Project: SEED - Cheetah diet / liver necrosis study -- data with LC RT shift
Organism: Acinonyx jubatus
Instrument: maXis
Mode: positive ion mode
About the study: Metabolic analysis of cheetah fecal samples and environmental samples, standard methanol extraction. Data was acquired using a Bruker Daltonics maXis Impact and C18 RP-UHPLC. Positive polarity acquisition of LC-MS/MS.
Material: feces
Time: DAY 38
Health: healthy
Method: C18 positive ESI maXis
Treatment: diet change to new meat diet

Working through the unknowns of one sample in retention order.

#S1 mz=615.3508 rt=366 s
221.1530; 10 C14H21O2+
223.0961; 10 C12H15O4+
339.2717; 16
357.2788; 100 C24H37O2+
358.2834; 21
411.1988; 60 C19H32NaO8+
412.2005; 12
415.2807; 10 C24H40NaO4+
429.2090; 25 C19H34NaO9+ (loss of C14H18)
430.2140; 14
Interpretation: C33H52NaO9+; most likely C33H52O9 as [M+Na]+. No structure assigned. A better scan would help confirm this.
Structure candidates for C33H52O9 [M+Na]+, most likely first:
C=C1CCC(O)CC1=CC=C1CCCC2(C)C1CCC2C(C)CCC(OC1OC(C(=O)O)C(O)C(O)C1O)C(C)(C)O (0.13)
something else (0.87)

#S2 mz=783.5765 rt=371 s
195.1386; 3
337.2532; 9 C24H33O+
339.2697; 9 C24H35O+
355.2642; 28 C24H35O2+
356.2675; 8
357.2792; 100 C24H37O2+
358.2826; 26
373.2738; 13 C24H37O3+
374.2774; 3
375.2871; 4
Interpretation: [M+H]+ of C48H78O8; a weak lead is CC(CCC(=O)O)C1CCC2C3C(O)CC4CC(OC(=O)CCC(C)C5CCC6C7C(O)CC8CC(O)CCC8(C)C7CC(O)C56C)CCC4(C)C3CCC12C or something close to it.
Structure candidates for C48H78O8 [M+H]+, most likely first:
CC(CCC(=O)O)C1CCC2C3C(O)CC4CC(OC(=O)CCC(C)C5CCC6C7C(O)CC8CC(O)CCC8(C)C7CC(O)C56C)CCC4(C)C3CCC12C (0.38)
CC(CCC(=O)OC1CCC2(C)C(C1)CC(O)C1C2CC(O)C2(C)C(C(C)CCC(=O)O)CCC12)C1CCC2C3CCC4CC(O)CCC4(C)C3CC(O)C12C (0.10)
CC(CCC(=O)OC1CCC2(C)C(C1)CC(O)C1C2CC(O)C2(C)C(C(C)CCC(=O)O)CCC12)C1CCC2C3C(O)CC4CC(O)CCC4(C)C3CCC12C (0.07)
something else (0.45)

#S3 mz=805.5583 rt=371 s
357.2806; 6 C24H37O2+
358.2843; 2
411.2604; 1
413.2673; 100
414.2706; 28
415.2820; 59 C24H40NaO4+
416.2858; 12
417.2879; 2
433.2925; 7 C24H42NaO5+
434.2946; 1
Interpretation: [M+Na]+ of C48H78O8; a weak lead is CC(CCC(=O)O)C1CCC2C3C(O)CC4CC(OC(=O)CCC(C)C5CCC6C7C(O)CC8CC(O)CCC8(C)C7CC(O)C56C)CCC4(C)C3CCC12C or something close to it. This ion alone may not settle the call.
